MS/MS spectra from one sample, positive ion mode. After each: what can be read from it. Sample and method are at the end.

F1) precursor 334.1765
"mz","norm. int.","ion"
"70.0651","44","C4H8N+"
"72.0808","9","C4H10N+"
"74.0602","6","C3H8NO+"
"86.0963","25","C5H12N+"
"116.0706","100","C5H10NO2+"
"120.0808","93","C8H10N+"
"123.0439","6","C7H7O2+"
"127.0864","5","C6H11N2O+"
"149.0594","8","C9H9O2+"
"150.0635","5",""
"157.1331","9","C8H17N2O+"
"191.1179","26","C11H15N2O+"
"219.1133","11","C12H15N2O2+"
"298.1154","10",""
Tentatively Ala-Phe-Pro, CC(N)C(=O)NC(Cc1ccccc1)C(=O)N1CCCC1C(=O)O or a related isomer (C17H23N3O4, [M+H]+). Eluted at 226 s.
Candidates for C17H23N3O4 [M+H]+, with the chance of each: Ala-Phe-Pro, CC(N)C(=O)NC(Cc1ccccc1)C(=O)N1CCCC1C(=O)O, p=0.63; Phe-Ala-Pro, CC(NC(=O)C(N)Cc1ccccc1)C(=O)N1CCCC1C(=O)O, p=0.11; none of these, p=0.26

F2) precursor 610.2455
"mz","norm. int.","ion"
"70.0651","22","C4H8N+"
"81.0336","22","C5H5O+"
"84.0444","68","C4H6NO+"
"84.0809","20","C5H10N+"
"98.0601","19","C5H8NO+"
"109.0282","24","C6H5O2+"
"126.0550","100","C6H8NO2+"
"138.0551","77","C7H8NO2+"
"144.0654","17","C6H10NO3+"
"150.0547","25","C8H8NO2+"
"168.0658","52","C8H10NO3+"
"204.0868","44","C8H14NO5+"
"210.0762","28","C10H12NO4+"
"228.0859","21","C10H14NO5+"
[M+H]+ of C24H39N3O15; probably (DAG)(NAM)-A, CC(=O)NC1C(OC2C(CO)OC(O)C(NC(C)=O)C2OC(C)C(=O)NC(C)C(=O)O)OC(COC(C)=O)C(O)C1O or a near isomer. Eluted at 183 s.
Candidates for C24H39N3O15 [M+H]+, with the chance of each: (DAG)(NAM)-A, CC(=O)NC1C(OC2C(CO)OC(O)C(NC(C)=O)C2OC(C)C(=O)NC(C)C(=O)O)OC(COC(C)=O)C(O)C1O, p=0.43; CC(=O)NC1C(OC2C(COC(C)=O)OC(O)C(NC(C)=O)C2OC(C)C(=O)NC(C)C(=O)O)OC(CO)C(O)C1O (in silico), p=0.03; none of these, p=0.54

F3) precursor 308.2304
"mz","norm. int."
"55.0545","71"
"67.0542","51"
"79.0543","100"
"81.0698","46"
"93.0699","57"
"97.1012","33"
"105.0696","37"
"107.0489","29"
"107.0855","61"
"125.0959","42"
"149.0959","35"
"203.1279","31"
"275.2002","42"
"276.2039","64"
Composition C19H31O3+; not identified further. The selected precursor is its M+1 isotope peak. Eluted at 500 s.

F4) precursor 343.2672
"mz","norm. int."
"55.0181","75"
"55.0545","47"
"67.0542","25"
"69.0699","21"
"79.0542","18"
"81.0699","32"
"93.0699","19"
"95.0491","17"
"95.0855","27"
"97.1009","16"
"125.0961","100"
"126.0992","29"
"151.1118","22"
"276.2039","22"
C19H36NO4+; most likely C19H32O4 as [M+NH4]+. No structure assigned. The selected precursor is its M+1 isotope peak. Eluted at 474 s.

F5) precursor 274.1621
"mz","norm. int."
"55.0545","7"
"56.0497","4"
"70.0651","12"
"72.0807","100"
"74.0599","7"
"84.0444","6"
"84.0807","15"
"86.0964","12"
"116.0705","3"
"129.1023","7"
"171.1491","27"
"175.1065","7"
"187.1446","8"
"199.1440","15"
By mass alone: 171.1491 C9H19N2O+, 129.1023 C6H13N2O+, 86.0964 C5H12N+, 84.0807 C5H10N+, 74.0599 C3H8NO+, 72.0807 C4H10N+, 70.0651 C4H8N+, 55.0545 C4H7+. Formula candidates: C17H24NS+ (43% of fragment height). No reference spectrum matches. Eluted at 63 s.

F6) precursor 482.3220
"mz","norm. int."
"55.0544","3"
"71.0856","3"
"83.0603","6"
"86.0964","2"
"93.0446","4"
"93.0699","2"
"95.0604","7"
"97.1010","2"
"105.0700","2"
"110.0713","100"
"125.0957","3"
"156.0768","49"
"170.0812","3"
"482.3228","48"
Formula candidates: C25H44N3O6+ (97% of fragment height). The first would be C25H43N3O6 as [M+H]+. If C25H44N3O6+: fragment formulas: 156.0768 C6H10N3O2+, 110.0713 C5H8N3+, 95.0604 C5H7N2+, 93.0446 C5H5N2+, 83.0603 C4H7N2+. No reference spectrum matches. Eluted at 306 s.

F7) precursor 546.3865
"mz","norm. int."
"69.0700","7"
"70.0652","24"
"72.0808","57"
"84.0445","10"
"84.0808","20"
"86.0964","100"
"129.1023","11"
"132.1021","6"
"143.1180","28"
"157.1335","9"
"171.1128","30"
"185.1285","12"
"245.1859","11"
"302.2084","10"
By mass alone: 171.1128 C8H15N2O2+, 157.1335 C8H17N2O+, 143.1180 C7H15N2O+, 132.1021 C6H14NO2+, 129.1023 C6H13N2O+, 86.0964 C5H12N+, 84.0808 C5H10N+, 84.0445 C4H6NO+, 72.0808 C4H10N+, 70.0652 C4H8N+, 69.0700 C5H9+. No confident formula. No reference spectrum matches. Eluted at 222 s.

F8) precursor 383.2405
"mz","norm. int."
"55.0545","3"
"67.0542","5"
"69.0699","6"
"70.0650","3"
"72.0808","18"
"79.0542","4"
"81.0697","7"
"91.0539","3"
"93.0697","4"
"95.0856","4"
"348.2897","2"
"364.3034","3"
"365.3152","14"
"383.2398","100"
By mass alone: 95.0856 C7H11+, 93.0697 C7H9+, 91.0539 C7H7+, 81.0697 C6H9+, 79.0542 C6H7+, 72.0808 C4H10N+, 70.0650 C4H8N+, 69.0699 C5H9+, 67.0542 C5H7+, 55.0545 C4H7+. No confident formula. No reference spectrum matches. Eluted at 362 s.

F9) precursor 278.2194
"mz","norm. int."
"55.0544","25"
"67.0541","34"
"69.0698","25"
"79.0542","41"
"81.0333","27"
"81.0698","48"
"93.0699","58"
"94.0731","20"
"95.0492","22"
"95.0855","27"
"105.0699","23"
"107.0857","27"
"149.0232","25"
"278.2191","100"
Composition C18H29O2+; not identified further. Likely class: Fatty Acyls. The selected precursor is its M+1 isotope peak. Eluted at 459 s.

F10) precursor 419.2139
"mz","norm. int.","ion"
"57.0701","42","C4H9+"
"60.0446","20","C2H6NO+"
"70.0652","33","C4H8N+"
"71.0855","81","C5H11+"
"72.0808","40","C4H10N+"
"84.0443","19","C4H6NO+"
"85.1012","44","C6H13+"
"86.0963","100","C5H12N+"
"149.0234","75","C8H5O3+"
"173.1286","16","C8H17N2O2+"
"189.0868","24","C7H13N2O4+"
"201.1233","14","C9H17N2O3+"
"203.1391","30","C9H19N2O3+"
"217.0818","32","C8H13N2O5+"
C17H31N4O8+; most likely C17H30N4O8 as [M+H]+. No structure assigned. Eluted at 181 s.

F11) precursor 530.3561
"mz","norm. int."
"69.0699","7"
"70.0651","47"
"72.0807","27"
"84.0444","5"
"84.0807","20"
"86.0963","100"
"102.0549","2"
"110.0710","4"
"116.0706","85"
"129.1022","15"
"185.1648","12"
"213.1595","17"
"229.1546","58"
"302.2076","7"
By mass alone: 129.1022 C6H13N2O+, 116.0706 C5H10NO2+, 86.0963 C5H12N+, 84.0807 C5H10N+, 72.0807 C4H10N+, 70.0651 C4H8N+, 69.0699 C5H9+. Formula candidates: C28H49N3NaO5+ (100% of fragment height). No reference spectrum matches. Eluted at 185 s.

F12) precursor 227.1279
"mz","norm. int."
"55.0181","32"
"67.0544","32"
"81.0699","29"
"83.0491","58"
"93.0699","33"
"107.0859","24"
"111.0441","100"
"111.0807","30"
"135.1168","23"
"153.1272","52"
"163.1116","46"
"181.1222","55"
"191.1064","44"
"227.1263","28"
Neutral losses: 2 H2O to 191.1064, CH2O2 to 181.1222, CH2O2 + H2O to 163.1116, C2H2O3 to 153.1272. By mass alone: 163.1116 C11H15O+, 153.1272 C10H17O+, 135.1168 C10H15+, 111.0807 C7H11O+, 111.0441 C6H7O2+, 107.0859 C8H11+, 93.0699 C7H9+, 83.0491 C5H7O+, 81.0699 C6H9+, 67.0544 C5H7+, 55.0181 C3H3O+. No confident formula. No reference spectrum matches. Eluted at 283 s.

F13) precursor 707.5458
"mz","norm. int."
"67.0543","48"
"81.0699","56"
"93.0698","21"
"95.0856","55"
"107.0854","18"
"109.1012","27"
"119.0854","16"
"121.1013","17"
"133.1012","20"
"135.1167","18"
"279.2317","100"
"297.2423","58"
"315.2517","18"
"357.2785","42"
Formula candidates: C42H75O8+ (89% of fragment height). The first would be C42H74O8 as [M+H]+. If C42H75O8+: fragment formulas: 357.2785 C24H37O2+, 297.2423 C18H33O3+, 279.2317 C18H31O2+, 135.1167 C10H15+, 133.1012 C10H13+, 121.1013 C9H13+, 119.0854 C9H11+, 109.1012 C8H13+, 107.0854 C8H11+, 95.0856 C7H11+, 93.0698 C7H9+, 81.0699 C6H9+, 67.0543 C5H7+. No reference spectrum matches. Eluted at 501 s.

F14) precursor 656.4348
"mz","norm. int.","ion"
"70.0651","14","C4H8N+"
"72.0807","5","C4H10N+"
"84.0807","3",""
"86.0963","100","C5H12N+"
"120.0807","4",""
"143.1178","7","C7H15N2O+"
"171.1132","6","C8H15N2O2+"
"199.1805","19","C11H23N2O+"
"227.1757","7","C12H23N2O2+"
"284.1965","16","C14H26N3O3+"
"369.2845","7",""
"397.2811","15",""
"510.3658","4",""
"656.4285","7","precursor"
Ion formula probably C31H58N7O8+. Eluted at 281 s.

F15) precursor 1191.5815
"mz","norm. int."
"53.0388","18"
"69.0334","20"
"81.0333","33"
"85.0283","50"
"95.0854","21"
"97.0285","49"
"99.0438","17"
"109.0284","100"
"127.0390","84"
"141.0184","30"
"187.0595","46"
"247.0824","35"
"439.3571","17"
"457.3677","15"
By mass alone: 141.0184 C6H5O4+, 127.0390 C6H7O3+, 109.0284 C6H5O2+, 99.0438 C5H7O2+, 97.0285 C5H5O2+, 95.0854 C7H11+, 85.0283 C4H5O2+, 81.0333 C5H5O+, 69.0334 C4H5O+, 53.0388 C4H5+. No confident formula. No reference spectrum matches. Eluted at 299 s.

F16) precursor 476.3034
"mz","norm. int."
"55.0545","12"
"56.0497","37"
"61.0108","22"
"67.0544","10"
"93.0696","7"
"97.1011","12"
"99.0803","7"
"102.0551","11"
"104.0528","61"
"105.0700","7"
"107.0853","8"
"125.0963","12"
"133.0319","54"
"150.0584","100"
Formula candidates: C24H46NO6S+ (100% of fragment height). If C24H46NO6S+: peaks explained: 150.0584 C5H12NO2S+, 133.0319 C5H9O2S+, 125.0963 C8H13O+, 107.0853 C8H11+, 105.0700 C8H9+, 104.0528 C4H10NS+, 102.0551 C4H8NO2+, 99.0803 C6H11O+, 97.1011 C7H13+, 93.0696 C7H9+, 67.0544 C5H7+, 61.0108 C2H5S+, 56.0497 C3H6N+, 55.0545 C4H7+. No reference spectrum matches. Eluted at 304 s.

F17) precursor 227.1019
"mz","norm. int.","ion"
"70.0651","39","C4H8N+"
"86.0600","17","C4H8NO+"
"86.0963","5","C5H12N+"
"114.0550","19","C5H8NO2+"
"116.0706","19","C5H10NO2+"
"184.0968","75","C9H14NO3+ (HNCO lost)"
"212.0917","100",""
Composition C10H15N2O4+; not identified further. Eluted at 141 s.

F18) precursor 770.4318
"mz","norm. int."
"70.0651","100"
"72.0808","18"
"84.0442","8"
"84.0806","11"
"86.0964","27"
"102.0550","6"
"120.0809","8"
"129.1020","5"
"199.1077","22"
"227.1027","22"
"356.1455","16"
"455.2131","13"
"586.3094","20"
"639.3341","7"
By mass alone: 120.0809 C8H10N+, 102.0550 C4H8NO2+, 86.0964 C5H12N+, 84.0806 C5H10N+, 84.0442 C4H6NO+, 72.0808 C4H10N+, 70.0651 C4H8N+. No confident formula. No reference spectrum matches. Eluted at 260 s.

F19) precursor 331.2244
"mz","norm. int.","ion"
"55.0546","5","C4H7+"
"57.0701","23","C4H9+"
"67.0543","13","C5H7+"
"71.0856","13","C5H11+"
"72.0443","5",""
"79.0542","4","C6H7+"
"81.0700","10","C6H9+"
"83.0854","5","C6H11+"
"85.1011","7","C6H13+"
"95.0855","15","C7H11+"
"109.1013","9","C8H13+"
"284.8840","5",""
"313.2749","11",""
"331.2243","100","precursor"
Ion formula probably C19H32NaO3+. Eluted at 501 s.

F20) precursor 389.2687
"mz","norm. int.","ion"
"93.0699","34","C7H9+"
"95.0854","34","C7H11+"
"105.0697","53","C8H9+"
"107.0855","65","C8H11+"
"119.0856","39","C9H11+"
"133.1009","34","C10H13+"
"145.1010","55","C11H13+"
"157.1010","50","C12H13+"
"197.1326","33","C15H17+"
"199.1479","46","C15H19+"
"213.1635","37","C16H21+"
"325.2527","41","C23H33O+ (CH2O2 + H2O lost)"
"353.2466","100","C24H33O2+ (2 H2O lost)"
"371.2566","92",""
[M+H-2H2O]+ of C24H40O6; probably CC(CCC(=O)O)C1CCC2C3C(O)C(O)C4CC(O)CCC4(C)C3CC(O)C12C or a near isomer. Likely class: Steroids and steroid derivatives. Eluted at 317 s.
Candidates, with the chance of each: 3beta,7alpha,12alpha-Trihydroxychol-5-en-24-oic Acid, CC(CCC(=O)O)C1CCC2C3C(O)C=C4CC(O)CCC4(C)C3CC(O)C12C as [M+H-H2O]+, p=0.11; CC(CCC(=O)O)C1CCC2C3C(O)C(O)C4CC(O)CCC4(C)C3CC(O)C12C as [M+H-2H2O]+, p=0.05; CC(CCC(=O)O)C1CCC2C3C(=O)C(O)C4CC(O)CCC4(C)C3CCC12C as [M+H-H2O]+, p=0.04; none of these, p=0.80

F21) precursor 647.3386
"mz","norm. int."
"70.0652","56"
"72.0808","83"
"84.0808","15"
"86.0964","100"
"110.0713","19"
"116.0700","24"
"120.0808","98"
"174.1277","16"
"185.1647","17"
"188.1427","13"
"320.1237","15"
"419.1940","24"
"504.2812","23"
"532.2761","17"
By mass alone: 174.1277 C12H16N+, 120.0808 C8H10N+, 116.0700 C5H10NO2+, 110.0713 C5H8N3+, 86.0964 C5H12N+, 84.0808 C5H10N+, 72.0808 C4H10N+, 70.0652 C4H8N+. No confident formula. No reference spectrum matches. Eluted at 263 s.

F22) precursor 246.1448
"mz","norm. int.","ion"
"69.0699","62","C5H9+"
"85.0395","25","C3H5N2O+"
"86.0964","98","C5H12N+"
"87.0553","70","C3H7N2O+"
"98.0236","33","C4H4NO2+"
"110.0237","50","C5H4NO2+"
"113.1073","27","C6H13N2+"
"132.1020","25","C6H14NO2+"
"141.1022","76","C7H13N2O+"
"166.0863","82","C9H12NO2+ (CH8N2O2 lost)"
"187.1078","57","C8H15N2O3+ (C2H5NO lost)"
"200.1403","31","C9H18N3O2+ (CH2O2 lost)"
"212.0917","100",""
"229.1183","69","C10H17N2O4+ (NH3 lost)"
C10H20N3O4+; most likely C10H19N3O4 as [M+H]+. No structure assigned. Likely class: Carboxylic acids and derivatives. Eluted at 84 s.
Candidates for C10H19N3O4 [M+H]+, with the chance of each: Asparaginyl-Isoleucine, CCC(C)C(NC(=O)C(N)CC(N)=O)C(=O)O, p=0.18; Asn-Leu, CC(C)CC(NC(=O)C(N)CC(N)=O)C(=O)O, p=0.04; none of these, p=0.78

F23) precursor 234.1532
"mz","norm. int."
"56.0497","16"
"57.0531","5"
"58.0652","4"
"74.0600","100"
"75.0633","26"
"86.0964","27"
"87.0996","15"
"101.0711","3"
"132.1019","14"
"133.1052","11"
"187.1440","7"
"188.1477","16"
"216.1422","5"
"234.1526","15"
Tentatively Ile-Thr, CCC(C)C(N)C(=O)NC(C(=O)O)C(C)O or a related isomer (C10H20N2O4, [M+H]+). Likely class: Carboxylic acids and derivatives. The selected precursor is its M+1 isotope peak. Eluted at 111 s.

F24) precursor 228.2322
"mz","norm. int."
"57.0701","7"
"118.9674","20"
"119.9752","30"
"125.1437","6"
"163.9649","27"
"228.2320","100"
Reads as inorganic or metal-containing ion. This scan alone may not settle the call. Eluted at 545 s.

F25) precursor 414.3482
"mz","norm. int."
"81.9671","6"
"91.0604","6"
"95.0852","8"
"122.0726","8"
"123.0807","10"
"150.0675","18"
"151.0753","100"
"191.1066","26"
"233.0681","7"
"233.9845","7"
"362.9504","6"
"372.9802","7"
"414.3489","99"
By mass alone: 123.0807 C8H11O+, 95.0852 C7H11+. No confident formula. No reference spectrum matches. Eluted at 541 s.

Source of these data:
Source: Mus musculus
Instrument: Q Exactive
Extract: 70% methanol
Material: feces
Genotype: heterozygous Baat knockout
Project: BAAT knockout mouse metabolome
Keywords: Mouse, bile acid, BAAT
